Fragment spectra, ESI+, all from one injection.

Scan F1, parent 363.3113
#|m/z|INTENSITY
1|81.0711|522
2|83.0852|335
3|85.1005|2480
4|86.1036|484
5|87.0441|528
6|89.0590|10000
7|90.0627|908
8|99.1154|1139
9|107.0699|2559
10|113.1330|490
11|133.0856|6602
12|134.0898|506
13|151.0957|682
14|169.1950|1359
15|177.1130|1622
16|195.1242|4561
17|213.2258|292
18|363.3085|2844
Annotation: Tentatively 3,6,9,12-Tetraoxatetracosan-1-ol, CCCCCCCCCCCCOCCOCCOCCOCCO or a related isomer (C20H42O5, [M+H]+). Likely class: Organooxygen compounds. Observed at 345 s.
Assigned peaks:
- 363.3085 C20H43O5+ precursor
- 169.1950 C12H25+
- 151.0957 C6H15O4+
- 113.1330 C8H17+
- 107.0699 C4H11O3+
- 87.0441 C4H7O2+
- 85.1005 C6H13+
Ranked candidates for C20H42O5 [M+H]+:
- 0.40 3,6,9,12-Tetraoxatetracosan-1-ol, CCCCCCCCCCCCOCCOCCOCCOCCO
- 0.60 not listed

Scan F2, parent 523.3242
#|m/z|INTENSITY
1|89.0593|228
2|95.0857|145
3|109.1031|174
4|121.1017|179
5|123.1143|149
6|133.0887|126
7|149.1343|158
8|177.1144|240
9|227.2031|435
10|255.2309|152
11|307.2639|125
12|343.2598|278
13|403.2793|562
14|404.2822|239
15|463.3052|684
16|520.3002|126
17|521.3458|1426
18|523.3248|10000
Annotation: Ion formula probably C27H48NaO8+. Observed at 382 s.

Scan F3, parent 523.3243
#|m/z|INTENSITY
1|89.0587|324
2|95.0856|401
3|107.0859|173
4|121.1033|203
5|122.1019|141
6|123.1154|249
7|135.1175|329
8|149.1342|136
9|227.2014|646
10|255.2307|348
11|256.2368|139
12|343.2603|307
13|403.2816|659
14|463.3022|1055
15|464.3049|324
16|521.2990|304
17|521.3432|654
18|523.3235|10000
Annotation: Ion formula probably C27H48NaO8+. Observed at 383 s.
Assigned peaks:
- 523.3235 C27H48NaO8+ precursor
- 463.3022 C25H44NaO6+ (C2H4O2 lost)
- 343.2603 C21H36NaO2+
- 255.2307 C16H31O2+
- 227.2014 C14H27O2+
- 135.1175 C10H15+
- 107.0859 C8H11+
- 95.0856 C7H11+
Ranked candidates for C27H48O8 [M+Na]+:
- 0.43 2,3-diacetyloxypropyl 12-acetyloxyoctadecanoate, CCCCCCC(CCCCCCCCCCC(=O)OCC(COC(C)=O)OC(C)=O)OC(C)=O
- 0.07 CCCCCCCC(CCCCCCCCCC(=O)OCC(COC(C)=O)OC(C)=O)OC(C)=O
- 0.50 not listed

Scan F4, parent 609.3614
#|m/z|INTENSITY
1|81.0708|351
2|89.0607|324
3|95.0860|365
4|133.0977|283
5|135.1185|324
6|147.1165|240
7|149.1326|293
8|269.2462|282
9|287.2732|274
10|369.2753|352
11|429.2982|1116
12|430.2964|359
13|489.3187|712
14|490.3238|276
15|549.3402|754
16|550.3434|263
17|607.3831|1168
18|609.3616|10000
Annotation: Neutral losses: C2H4O2 to 549.3402, C6H12O6 to 429.2982. By mass alone: 149.1326 C11H17+, 147.1165 C11H15+, 95.0860 C7H11+, 89.0607 C4H9O2+, 81.0708 C6H9+. No formula scored well. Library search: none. Observed at 386 s.

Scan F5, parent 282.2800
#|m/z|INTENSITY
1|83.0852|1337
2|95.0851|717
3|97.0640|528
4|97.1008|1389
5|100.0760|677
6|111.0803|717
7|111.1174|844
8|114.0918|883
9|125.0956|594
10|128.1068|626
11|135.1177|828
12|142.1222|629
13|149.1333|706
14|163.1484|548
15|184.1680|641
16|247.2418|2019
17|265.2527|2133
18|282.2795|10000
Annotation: Tentatively the lipid FA 18:1 amide (C18H35NO, [M+H]+). Observed at 387 s.
Assigned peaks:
- 282.2795 C18H36NO+ precursor
- 265.2527 C18H33O+ (NH3 lost)
- 247.2418 C18H31+ (H2O + NH3 lost)
- 149.1333 C11H17+
- 142.1222 C8H16NO+
- 135.1177 C10H15+
- 128.1068 C7H14NO+
- 125.0956 C8H13O+
- 114.0918 C6H12NO+
- 111.1174 C8H15+
- 111.0803 C7H11O+
- 100.0760 C5H10NO+
- 97.1008 C7H13+
- 97.0640 C6H9O+
- 95.0851 C7H11+
- 83.0852 C6H11+

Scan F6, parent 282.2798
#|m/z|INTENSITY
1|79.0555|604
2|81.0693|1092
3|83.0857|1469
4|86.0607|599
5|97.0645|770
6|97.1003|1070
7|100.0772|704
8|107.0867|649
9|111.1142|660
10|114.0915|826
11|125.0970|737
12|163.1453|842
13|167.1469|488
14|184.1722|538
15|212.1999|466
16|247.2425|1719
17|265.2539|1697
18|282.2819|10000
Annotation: Neutral losses: NH3 to 265.2539, H2O + NH3 to 247.2425. Formula candidates: C18H36NO+ (61% of fragment height). The first would be C18H35NO as [M+H]+. If C18H36NO+: peaks explained: 265.2539 C18H33O+, 247.2425 C18H31+, 212.1999 C13H26NO+, 125.0970 C8H13O+, 114.0915 C6H12NO+, 97.1003 C7H13+, 97.0645 C6H9O+, 86.0607 C4H8NO+, 83.0857 C6H11+, 81.0693 C6H9+. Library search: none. Observed at 389 s.

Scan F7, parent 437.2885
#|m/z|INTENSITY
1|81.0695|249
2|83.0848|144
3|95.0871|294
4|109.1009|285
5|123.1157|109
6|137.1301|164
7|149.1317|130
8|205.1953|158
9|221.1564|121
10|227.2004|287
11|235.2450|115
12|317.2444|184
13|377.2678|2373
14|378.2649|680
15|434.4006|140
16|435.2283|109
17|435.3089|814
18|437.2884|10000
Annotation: Ion formula probably C25H41O6+. Observed at 399 s.
Assigned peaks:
- 437.2884 C25H41O6+ precursor
- 377.2678 C23H37O4+ (C2H4O2 lost)
- 227.2004 C14H27O2+
- 205.1953 C15H25+
- 149.1317 C11H17+
- 109.1009 C8H13+
- 83.0848 C6H11+
- 81.0695 C6H9+

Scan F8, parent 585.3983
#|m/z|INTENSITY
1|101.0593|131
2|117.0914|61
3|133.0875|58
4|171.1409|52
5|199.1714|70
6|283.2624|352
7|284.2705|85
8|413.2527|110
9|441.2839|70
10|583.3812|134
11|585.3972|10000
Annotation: Ion C30H58NaO9+, likely [M+Na]+ of C30H58O9; structure open. Observed at 425 s.
Assigned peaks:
- 585.3972 C30H58NaO9+ precursor
- 441.2839 C22H42NaO7+
- 413.2527 C20H38NaO7+
- 283.2624 C18H35O2+
- 117.0914 C6H13O2+
- 101.0593 C5H9O2+
Ranked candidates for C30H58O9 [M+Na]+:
- 0.38 CCCCCCCCCC(=O)OCCOCCOCCOCCOCCOCCOC(=O)CCCCCCC
- 0.18 CCCCCCCCCC(=O)OCCOCCOCCOCCOCCOCCOC(=O)C(CC)CCCC
- 0.06 CCCCCCCCCC(=O)OCC(CO)(COCC(CO)(CO)CO)COC(=O)CCCCCCCCC
- 0.38 not listed

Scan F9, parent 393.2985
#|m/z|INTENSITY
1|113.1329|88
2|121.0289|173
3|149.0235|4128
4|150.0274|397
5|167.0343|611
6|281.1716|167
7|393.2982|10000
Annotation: Ion C22H42NaO4+, likely [M+Na]+ of C22H42O4; structure open. Observed at 466 s.

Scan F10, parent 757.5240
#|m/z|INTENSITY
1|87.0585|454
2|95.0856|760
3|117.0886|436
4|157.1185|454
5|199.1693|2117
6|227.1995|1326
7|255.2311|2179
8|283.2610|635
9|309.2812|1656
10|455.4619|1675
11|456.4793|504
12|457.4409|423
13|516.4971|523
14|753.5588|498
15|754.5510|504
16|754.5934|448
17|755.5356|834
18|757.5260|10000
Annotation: By mass alone: 95.0856 C7H11+. No formula scored well. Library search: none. Observed at 547 s.

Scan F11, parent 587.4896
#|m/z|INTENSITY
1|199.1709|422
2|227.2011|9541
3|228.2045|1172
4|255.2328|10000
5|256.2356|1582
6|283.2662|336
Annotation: Ion formula probably C34H67O7+. Observed at 555 s.
Assigned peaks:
- 255.2328 C16H31O2+
- 227.2011 C14H27O2+

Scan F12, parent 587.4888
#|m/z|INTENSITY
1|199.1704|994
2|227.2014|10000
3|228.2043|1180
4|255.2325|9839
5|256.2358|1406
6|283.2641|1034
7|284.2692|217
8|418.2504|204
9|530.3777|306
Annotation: Ion C34H67O7+, likely [M+H]+ of C34H66O7; structure open. Observed at 556 s.
Assigned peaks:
- 283.2641 C18H35O2+
- 255.2325 C16H31O2+
- 227.2014 C14H27O2+
- 199.1704 C12H23O2+
Ranked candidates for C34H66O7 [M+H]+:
- 0.21 CCCCCCCCCCCCCC(=O)OCCOCCOCCOCCOC(=O)CCCCCCCCCCC (in silico)
- 0.79 not listed

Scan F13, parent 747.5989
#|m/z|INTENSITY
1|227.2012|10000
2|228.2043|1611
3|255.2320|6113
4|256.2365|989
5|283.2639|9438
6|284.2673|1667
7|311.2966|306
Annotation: [M+H]+ of C42H82O10; probably CCCCCCCCCCCCCCCC(=O)OCCOCCOCCOCCOCCOCCOCCOC(=O)CCCCCCCCCCC or a near isomer. Observed at 572 s.
Assigned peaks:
- 283.2639 C18H35O2+
- 255.2320 C16H31O2+
- 227.2012 C14H27O2+

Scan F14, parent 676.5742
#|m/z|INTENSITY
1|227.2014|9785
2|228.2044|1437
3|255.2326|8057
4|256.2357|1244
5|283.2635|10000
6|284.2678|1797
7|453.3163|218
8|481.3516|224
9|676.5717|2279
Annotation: Tentatively CCCCCCCCCCCCCCCC(=O)OCCOCCOCCOCCOCCOC(=O)CCCCCCCCCCC or a related isomer (C38H74O8, [M+NH4]+). Observed at 578 s.
Assigned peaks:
- 676.5717 C38H78NO8+ precursor
- 283.2635 C18H35O2+
- 255.2326 C16H31O2+
- 227.2014 C14H27O2+
Ranked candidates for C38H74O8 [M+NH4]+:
- 0.42 CCCCCCCCCCCCCCCC(=O)OCCOCCOCCOCCOCCOC(=O)CCCCCCCCCCC
- 0.58 not listed

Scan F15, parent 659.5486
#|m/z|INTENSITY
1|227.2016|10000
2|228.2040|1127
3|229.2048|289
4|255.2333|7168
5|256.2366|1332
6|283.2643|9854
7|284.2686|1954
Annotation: Ion formula probably C38H75O8+. Another ion of the same compound would help confirm this. Observed at 578 s.
Assigned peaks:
- 283.2643 C18H35O2+
- 255.2333 C16H31O2+
- 227.2016 C14H27O2+

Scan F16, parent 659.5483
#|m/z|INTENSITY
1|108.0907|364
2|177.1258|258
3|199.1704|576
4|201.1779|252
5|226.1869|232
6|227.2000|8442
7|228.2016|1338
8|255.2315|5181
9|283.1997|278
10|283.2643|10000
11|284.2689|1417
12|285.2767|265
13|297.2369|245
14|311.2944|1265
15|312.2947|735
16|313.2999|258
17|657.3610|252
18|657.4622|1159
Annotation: Ion formula probably C38H75O8+. Another ion of the same compound would help confirm this. Observed at 580 s.
Assigned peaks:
- 311.2944 C20H39O2+
- 283.2643 C18H35O2+
- 255.2315 C16H31O2+
- 227.2000 C14H27O2+
- 199.1704 C12H23O2+

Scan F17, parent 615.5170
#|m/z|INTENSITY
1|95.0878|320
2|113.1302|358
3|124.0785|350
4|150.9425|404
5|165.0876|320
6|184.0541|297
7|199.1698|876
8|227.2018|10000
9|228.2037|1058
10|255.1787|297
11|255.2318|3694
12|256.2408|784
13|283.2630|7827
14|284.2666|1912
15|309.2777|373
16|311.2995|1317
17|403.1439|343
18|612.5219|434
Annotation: Ion formula probably C36H71O7+. Observed at 584 s.
Assigned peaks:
- 283.2630 C18H35O2+
- 255.2318 C16H31O2+
- 227.2018 C14H27O2+
- 199.1698 C12H23O2+
Ranked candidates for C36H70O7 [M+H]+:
- 0.43 CCCCCCCCCCCCCCCC(=O)OCCOCCOCCOCCOC(=O)CCCCCCCCCCC
- 0.57 not listed

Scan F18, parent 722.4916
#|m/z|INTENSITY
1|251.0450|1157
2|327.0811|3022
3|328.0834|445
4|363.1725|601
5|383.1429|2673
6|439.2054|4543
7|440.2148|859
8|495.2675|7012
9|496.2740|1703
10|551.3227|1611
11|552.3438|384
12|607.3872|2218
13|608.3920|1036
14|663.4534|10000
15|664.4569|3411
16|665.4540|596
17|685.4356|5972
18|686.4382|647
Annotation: Ion formula probably C44H69NO5P+. Observed at 587 s.
Assigned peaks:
- 663.4534 C42H64O4P+ (C2H5NO lost)
- 607.3872 C38H56O4P+
- 496.2740 C30H41O4P+•
- 495.2675 C30H40O4P+
- 439.2054 C26H32O4P+

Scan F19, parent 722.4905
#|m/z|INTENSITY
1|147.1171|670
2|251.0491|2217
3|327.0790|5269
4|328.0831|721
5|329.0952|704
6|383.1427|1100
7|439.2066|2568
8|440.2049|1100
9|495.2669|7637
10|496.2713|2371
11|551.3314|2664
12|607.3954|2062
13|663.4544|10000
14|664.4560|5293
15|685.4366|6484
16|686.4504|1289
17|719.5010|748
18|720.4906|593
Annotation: Ion formula probably C44H69NO5P+. Observed at 588 s.
Assigned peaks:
- 686.4504 C44H63O4P+•
- 663.4544 C42H64O4P+ (C2H5NO lost)
- 551.3314 C34H48O4P+
- 495.2669 C30H40O4P+
- 147.1171 C11H15+

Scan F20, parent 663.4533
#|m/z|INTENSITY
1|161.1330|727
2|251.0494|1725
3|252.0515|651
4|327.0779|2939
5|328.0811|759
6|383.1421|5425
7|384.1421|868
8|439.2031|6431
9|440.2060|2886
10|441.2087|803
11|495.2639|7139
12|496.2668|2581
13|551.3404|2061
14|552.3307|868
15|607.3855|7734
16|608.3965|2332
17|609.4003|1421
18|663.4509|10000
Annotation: Likely Tris(2,4-di-tert-butylphenyl)phosphate, CC(C)(C)c1ccc(OP(=O)(Oc2ccc(C(C)(C)C)cc2C(C)(C)C)Oc2ccc(C(C)(C)C)cc2C(C)(C)C)c(C(C)(C)C)c1 (C42H63O4P, [M+H]+). Likely class: Organic phosphoric acids and derivatives. Observed at 590 s.
Assigned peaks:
- 663.4509 C42H64O4P+ precursor
- 608.3965 C38H57O4P+•
- 495.2639 C30H40O4P+
- 439.2031 C26H32O4P+
- 383.1421 C22H24O4P+
- 327.0779 C18H16O4P+
- 161.1330 C12H17+
Ranked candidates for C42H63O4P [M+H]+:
- 0.77 Tris(2,4-di-tert-butylphenyl)phosphate, CC(C)(C)c1ccc(OP(=O)(Oc2ccc(C(C)(C)C)cc2C(C)(C)C)Oc2ccc(C(C)(C)C)cc2C(C)(C)C)c(C(C)(C)C)c1
- 0.23 not listed

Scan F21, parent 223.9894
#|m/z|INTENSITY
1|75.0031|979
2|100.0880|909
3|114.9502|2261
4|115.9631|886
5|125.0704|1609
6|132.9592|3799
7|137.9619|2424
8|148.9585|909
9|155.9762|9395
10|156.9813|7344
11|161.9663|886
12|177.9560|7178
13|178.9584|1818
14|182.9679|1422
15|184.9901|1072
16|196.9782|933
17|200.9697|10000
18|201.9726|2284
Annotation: Likely inorganic or metal-containing ion. Observed at 604 s.

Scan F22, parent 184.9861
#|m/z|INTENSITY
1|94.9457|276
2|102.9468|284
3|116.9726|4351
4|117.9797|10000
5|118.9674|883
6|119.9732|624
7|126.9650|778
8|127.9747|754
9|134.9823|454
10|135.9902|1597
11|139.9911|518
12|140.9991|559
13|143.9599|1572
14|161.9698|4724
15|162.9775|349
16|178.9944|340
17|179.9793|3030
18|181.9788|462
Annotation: Likely inorganic or metal-containing ion. Observed at 605 s.

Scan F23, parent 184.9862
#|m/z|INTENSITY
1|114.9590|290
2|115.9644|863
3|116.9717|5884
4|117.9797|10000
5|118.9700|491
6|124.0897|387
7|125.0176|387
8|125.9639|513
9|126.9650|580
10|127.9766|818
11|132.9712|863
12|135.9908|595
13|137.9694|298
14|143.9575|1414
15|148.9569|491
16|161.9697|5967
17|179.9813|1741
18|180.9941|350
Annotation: Likely inorganic or metal-containing ion. Observed at 605 s.

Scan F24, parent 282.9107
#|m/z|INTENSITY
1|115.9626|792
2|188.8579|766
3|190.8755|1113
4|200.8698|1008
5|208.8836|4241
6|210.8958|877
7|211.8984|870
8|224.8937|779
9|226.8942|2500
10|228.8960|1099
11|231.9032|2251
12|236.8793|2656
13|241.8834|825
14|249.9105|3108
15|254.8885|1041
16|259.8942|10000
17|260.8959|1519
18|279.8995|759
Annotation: Likely inorganic or metal-containing ion. Observed at 606 s.

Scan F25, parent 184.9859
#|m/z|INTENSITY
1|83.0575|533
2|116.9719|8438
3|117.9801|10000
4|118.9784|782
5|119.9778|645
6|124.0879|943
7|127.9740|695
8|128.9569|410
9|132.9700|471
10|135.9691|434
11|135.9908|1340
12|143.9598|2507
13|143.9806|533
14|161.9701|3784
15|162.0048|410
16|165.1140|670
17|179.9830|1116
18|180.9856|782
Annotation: Likely inorganic or metal-containing ion. Observed at 608 s.

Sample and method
MS platform: maXis
Run details: method: RP C18 LC-MS/MS positive, maXis qTOF; run type: blank
Data set: AMG 500 antibiotics 09222016
Tags: Fecal, American Gut, antibiotic
